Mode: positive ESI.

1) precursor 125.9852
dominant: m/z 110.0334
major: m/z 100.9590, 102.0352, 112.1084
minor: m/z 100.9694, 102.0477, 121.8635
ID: Reads as inorganic or metal-containing ion. This scan alone may not settle the call. Retention time: 520 s.

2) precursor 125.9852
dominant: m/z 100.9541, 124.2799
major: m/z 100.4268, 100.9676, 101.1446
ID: Reads as inorganic or metal-containing ion. This scan alone may not settle the call. Retention time: 536 s.

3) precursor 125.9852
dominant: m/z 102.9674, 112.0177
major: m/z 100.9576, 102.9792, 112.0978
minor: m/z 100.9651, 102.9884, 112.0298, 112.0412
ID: Reads as inorganic or metal-containing ion. This scan alone may not settle the call. Retention time: 547 s.

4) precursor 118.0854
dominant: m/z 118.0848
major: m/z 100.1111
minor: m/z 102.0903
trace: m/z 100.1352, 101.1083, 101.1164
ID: Ion formula probably C5H12NO2+. Retention time: 658 s.

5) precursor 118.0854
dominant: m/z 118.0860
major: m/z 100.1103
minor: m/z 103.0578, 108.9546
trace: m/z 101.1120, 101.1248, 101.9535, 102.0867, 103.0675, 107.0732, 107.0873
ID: Ion formula probably C5H12NO2+. This scan alone may not settle the call. Retention time: 661 s.

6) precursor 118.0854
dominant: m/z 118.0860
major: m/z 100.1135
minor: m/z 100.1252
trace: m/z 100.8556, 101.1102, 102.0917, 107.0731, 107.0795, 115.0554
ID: Ion formula probably C5H12NO2+. Retention time: 676 s.

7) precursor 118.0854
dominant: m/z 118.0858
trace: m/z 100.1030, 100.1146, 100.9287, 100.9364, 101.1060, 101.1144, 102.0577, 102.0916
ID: Ion formula probably C5H12NO2+. This scan alone may not settle the call. Retention time: 925 s.

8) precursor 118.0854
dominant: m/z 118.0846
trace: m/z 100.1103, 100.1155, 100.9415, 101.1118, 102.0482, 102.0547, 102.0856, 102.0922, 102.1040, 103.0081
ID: Ion formula probably C5H12NO2+. Retention time: 958 s.

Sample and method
Species named by the depositors: Environmental
MS platform: Agilent 6545 LC/Q-TOF
Run details: material: ex vivo human gut microbiome community
Data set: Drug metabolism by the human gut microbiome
